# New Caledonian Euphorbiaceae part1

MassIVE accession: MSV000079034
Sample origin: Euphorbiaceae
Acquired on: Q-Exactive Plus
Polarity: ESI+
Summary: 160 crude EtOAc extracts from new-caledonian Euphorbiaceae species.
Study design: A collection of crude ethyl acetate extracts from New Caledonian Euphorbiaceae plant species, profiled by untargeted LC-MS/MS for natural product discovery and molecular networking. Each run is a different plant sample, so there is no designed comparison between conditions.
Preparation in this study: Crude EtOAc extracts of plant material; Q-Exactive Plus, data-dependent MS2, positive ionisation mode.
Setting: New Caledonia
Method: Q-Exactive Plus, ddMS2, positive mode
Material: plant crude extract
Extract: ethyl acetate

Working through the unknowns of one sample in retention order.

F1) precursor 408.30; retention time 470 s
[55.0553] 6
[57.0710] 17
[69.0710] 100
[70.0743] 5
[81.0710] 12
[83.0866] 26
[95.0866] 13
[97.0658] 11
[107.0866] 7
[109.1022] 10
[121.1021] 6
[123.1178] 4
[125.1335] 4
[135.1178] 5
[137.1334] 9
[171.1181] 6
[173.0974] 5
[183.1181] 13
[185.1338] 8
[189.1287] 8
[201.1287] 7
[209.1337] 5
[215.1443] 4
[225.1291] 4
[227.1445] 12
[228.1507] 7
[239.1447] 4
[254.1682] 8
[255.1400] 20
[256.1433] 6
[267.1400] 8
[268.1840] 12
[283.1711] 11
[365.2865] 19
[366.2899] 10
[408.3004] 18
By mass alone: 137.1334 C10H17+, 109.1022 C8H13+, 107.0866 C8H11+, 97.0658 C6H9O+, 95.0866 C7H11+.

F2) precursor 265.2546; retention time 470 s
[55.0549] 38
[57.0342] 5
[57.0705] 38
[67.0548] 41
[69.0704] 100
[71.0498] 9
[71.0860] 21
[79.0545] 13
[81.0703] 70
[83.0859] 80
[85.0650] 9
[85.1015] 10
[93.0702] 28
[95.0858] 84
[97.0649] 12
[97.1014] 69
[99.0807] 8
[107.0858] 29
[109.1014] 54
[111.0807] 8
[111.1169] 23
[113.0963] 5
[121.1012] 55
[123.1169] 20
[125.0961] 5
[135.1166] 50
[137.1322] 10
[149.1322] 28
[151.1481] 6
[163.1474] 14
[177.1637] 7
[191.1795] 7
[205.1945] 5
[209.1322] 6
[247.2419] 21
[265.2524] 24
By mass alone: 111.1169 C8H15+, 111.0807 C7H11O+, 109.1014 C8H13+, 107.0858 C8H11+, 99.0807 C6H11O+, 97.1014 C7H13+, 95.0858 C7H11+, 93.0702 C7H9+, 85.1015 C6H13+, 85.0650 C5H9O+, 83.0859 C6H11+, 81.0703 C6H9+, 79.0545 C6H7+, 71.0860 C5H11+, 71.0498 C4H7O+, 69.0704 C5H9+, 67.0548 C5H7+, 57.0705 C4H9+, 57.0342 C3H5O+, 55.0549 C4H7+.

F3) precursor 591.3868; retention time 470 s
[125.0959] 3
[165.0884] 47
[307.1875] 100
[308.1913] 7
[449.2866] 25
No confident match or formula.

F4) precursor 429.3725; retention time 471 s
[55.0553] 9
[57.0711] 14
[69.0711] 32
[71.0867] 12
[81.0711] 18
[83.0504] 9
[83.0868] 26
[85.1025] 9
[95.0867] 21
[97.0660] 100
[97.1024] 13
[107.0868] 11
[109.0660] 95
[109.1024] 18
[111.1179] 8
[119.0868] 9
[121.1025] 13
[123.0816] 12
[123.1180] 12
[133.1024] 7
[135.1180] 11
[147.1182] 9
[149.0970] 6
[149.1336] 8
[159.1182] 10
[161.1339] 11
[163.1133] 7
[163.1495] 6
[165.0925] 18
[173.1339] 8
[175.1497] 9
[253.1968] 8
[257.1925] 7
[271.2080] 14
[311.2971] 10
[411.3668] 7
By mass alone: 149.0970 C10H13O+, 111.1179 C8H15+.

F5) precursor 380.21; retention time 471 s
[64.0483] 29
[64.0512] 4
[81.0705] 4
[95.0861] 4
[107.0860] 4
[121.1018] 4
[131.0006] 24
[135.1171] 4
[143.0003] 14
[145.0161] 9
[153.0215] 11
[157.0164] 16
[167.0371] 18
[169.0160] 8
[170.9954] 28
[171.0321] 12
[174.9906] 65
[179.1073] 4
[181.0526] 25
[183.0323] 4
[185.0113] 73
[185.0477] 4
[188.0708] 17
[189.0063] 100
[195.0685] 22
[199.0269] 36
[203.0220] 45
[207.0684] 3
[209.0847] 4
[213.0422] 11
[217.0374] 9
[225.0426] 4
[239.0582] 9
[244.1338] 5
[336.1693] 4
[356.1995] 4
Reads as metal adduct ion. Confidence 0.54.

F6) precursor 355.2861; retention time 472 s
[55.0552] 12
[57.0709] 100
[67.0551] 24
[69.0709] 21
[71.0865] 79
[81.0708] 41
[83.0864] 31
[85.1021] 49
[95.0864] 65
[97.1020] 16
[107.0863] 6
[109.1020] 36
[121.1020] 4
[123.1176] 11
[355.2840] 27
By mass alone: 109.1020 C8H13+, 107.0863 C8H11+, 97.1020 C7H13+, 95.0864 C7H11+, 85.1021 C6H13+, 83.0864 C6H11+, 81.0708 C6H9+, 71.0865 C5H11+, 69.0709 C5H9+, 67.0551 C5H7+, 57.0709 C4H9+, 55.0552 C4H7+.

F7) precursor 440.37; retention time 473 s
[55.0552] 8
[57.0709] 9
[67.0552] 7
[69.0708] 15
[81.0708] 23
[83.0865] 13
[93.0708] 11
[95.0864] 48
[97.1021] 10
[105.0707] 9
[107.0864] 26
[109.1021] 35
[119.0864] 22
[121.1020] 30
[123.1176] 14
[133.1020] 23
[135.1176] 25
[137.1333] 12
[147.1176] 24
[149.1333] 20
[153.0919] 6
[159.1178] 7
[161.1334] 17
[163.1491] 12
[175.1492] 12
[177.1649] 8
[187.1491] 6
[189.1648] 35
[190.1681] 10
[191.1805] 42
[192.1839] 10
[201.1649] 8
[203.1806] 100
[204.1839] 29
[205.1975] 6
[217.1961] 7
By mass alone: 163.1491 C12H19+, 161.1334 C12H17+, 159.1178 C12H15+, 153.0919 C9H13O2+, 149.1333 C11H17+, 137.1333 C10H17+, 119.0864 C9H11+, 109.1021 C8H13+, 107.0864 C8H11+, 105.0707 C8H9+, 97.1021 C7H13+, 95.0864 C7H11+, 93.0708 C7H9+, 83.0865 C6H11+, 81.0708 C6H9+, 69.0708 C5H9+, 67.0552 C5H7+, 55.0552 C4H7+.

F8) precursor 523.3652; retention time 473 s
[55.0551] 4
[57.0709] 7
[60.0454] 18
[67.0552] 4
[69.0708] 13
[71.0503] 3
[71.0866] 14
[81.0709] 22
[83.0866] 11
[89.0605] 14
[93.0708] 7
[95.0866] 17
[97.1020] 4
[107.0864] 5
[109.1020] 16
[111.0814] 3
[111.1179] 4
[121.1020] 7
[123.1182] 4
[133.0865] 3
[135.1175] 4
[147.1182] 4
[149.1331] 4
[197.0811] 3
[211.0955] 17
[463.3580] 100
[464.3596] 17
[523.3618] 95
By mass alone: 109.1020 C8H13+, 107.0864 C8H11+, 95.0866 C7H11+, 93.0708 C7H9+, 89.0605 C4H9O2+, 69.0708 C5H9+, 60.0454 C2H6NO+.

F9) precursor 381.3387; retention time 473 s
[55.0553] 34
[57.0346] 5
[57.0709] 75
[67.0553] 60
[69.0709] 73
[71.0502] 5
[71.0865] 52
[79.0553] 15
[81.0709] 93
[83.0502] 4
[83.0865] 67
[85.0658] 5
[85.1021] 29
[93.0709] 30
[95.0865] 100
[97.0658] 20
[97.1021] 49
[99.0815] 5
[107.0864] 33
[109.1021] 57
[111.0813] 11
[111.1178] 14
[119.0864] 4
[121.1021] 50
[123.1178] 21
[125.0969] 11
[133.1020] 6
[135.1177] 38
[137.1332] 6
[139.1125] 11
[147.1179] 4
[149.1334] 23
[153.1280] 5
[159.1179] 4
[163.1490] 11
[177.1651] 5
By mass alone: 163.1490 C12H19+, 153.1280 C10H17O+, 149.1334 C11H17+, 139.1125 C9H15O+, 137.1332 C10H17+, 125.0969 C8H13O+, 111.1178 C8H15+, 111.0813 C7H11O+, 109.1021 C8H13+, 107.0864 C8H11+, 97.1021 C7H13+, 97.0658 C6H9O+, 95.0865 C7H11+, 93.0709 C7H9+, 85.1021 C6H13+, 85.0658 C5H9O+, 83.0865 C6H11+, 81.0709 C6H9+, 79.0553 C6H7+, 71.0865 C5H11+.

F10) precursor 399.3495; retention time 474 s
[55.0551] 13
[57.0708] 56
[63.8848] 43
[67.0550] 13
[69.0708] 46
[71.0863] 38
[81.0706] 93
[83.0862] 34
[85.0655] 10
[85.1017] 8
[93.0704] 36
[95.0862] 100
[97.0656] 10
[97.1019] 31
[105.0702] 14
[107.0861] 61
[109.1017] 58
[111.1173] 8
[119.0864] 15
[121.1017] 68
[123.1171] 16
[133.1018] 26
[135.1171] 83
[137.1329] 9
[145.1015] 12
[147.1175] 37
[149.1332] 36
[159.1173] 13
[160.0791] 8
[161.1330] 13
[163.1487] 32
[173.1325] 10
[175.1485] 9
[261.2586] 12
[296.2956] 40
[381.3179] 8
By mass alone: 173.1325 C13H17+, 163.1487 C12H19+, 161.1330 C12H17+, 159.1173 C12H15+, 149.1332 C11H17+, 145.1015 C11H13+, 137.1329 C10H17+, 119.0864 C9H11+, 111.1173 C8H15+, 109.1017 C8H13+, 107.0861 C8H11+, 105.0702 C8H9+, 97.1019 C7H13+, 97.0656 C6H9O+, 95.0862 C7H11+, 93.0704 C7H9+, 85.1017 C6H13+, 85.0655 C5H9O+, 83.0862 C6H11+, 81.0706 C6H9+, 71.0863 C5H11+, 69.0708 C5H9+, 67.0550 C5H7+, 57.0708 C4H9+, 55.0551 C4H7+.

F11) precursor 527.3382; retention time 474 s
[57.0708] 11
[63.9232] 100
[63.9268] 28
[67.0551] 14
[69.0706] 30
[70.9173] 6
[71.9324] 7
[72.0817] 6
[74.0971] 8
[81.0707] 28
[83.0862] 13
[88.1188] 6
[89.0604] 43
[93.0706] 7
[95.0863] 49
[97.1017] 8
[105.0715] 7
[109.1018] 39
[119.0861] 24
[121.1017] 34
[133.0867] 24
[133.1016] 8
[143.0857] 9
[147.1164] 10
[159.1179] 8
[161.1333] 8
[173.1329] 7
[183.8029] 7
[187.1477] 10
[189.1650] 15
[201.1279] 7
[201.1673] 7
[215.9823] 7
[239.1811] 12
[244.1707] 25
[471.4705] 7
By mass alone: 173.1329 C13H17+, 161.1333 C12H17+, 159.1179 C12H15+, 143.0857 C11H11+, 119.0861 C9H11+, 109.1018 C8H13+, 97.1017 C7H13+, 95.0863 C7H11+, 93.0706 C7H9+, 89.0604 C4H9O2+, 83.0862 C6H11+, 81.0707 C6H9+, 74.0971 C4H12N+, 72.0817 C4H10N+, 69.0706 C5H9+, 67.0551 C5H7+, 57.0708 C4H9+.

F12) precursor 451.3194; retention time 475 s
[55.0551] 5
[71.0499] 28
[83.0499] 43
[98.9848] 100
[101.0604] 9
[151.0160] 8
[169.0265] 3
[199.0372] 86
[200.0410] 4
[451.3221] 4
By mass alone: 101.0604 C5H9O2+, 83.0499 C5H7O+, 71.0499 C4H7O+, 55.0551 C4H7+.

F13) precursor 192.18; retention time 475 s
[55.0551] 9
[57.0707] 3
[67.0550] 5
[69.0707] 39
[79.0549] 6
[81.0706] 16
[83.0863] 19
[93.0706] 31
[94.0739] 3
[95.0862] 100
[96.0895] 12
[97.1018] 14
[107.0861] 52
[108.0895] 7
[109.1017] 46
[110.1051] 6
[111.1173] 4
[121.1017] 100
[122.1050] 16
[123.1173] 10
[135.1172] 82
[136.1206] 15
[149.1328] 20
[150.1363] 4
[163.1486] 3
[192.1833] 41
Unknown.

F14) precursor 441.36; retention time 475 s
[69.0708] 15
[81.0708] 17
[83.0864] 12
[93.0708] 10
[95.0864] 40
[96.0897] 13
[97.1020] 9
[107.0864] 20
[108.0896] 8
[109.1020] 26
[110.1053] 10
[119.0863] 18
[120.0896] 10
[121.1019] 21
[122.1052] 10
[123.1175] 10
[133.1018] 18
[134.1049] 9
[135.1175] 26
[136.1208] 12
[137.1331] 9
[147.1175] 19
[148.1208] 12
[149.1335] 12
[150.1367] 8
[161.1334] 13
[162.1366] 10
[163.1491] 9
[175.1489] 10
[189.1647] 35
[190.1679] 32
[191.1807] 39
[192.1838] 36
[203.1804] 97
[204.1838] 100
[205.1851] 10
By mass alone: 163.1491 C12H19+, 161.1334 C12H17+, 149.1335 C11H17+, 137.1331 C10H17+, 119.0863 C9H11+, 109.1020 C8H13+, 107.0864 C8H11+, 97.1020 C7H13+, 95.0864 C7H11+, 93.0708 C7H9+, 83.0864 C6H11+, 81.0708 C6H9+, 69.0708 C5H9+.

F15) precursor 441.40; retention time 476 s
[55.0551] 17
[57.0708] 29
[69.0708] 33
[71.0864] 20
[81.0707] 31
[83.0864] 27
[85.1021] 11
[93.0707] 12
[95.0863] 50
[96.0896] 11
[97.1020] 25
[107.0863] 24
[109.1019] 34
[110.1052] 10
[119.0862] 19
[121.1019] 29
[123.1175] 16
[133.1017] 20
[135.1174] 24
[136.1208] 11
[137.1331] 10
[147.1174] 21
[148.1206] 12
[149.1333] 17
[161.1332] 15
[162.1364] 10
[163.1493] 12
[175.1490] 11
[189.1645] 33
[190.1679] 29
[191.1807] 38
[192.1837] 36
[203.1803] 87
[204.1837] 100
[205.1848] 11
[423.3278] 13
By mass alone: 163.1493 C12H19+, 161.1332 C12H17+, 149.1333 C11H17+, 137.1331 C10H17+, 119.0862 C9H11+, 109.1019 C8H13+, 107.0863 C8H11+, 97.1020 C7H13+, 95.0863 C7H11+, 93.0707 C7H9+, 85.1021 C6H13+, 83.0864 C6H11+, 81.0707 C6H9+, 71.0864 C5H11+, 69.0708 C5H9+, 57.0708 C4H9+, 55.0551 C4H7+.
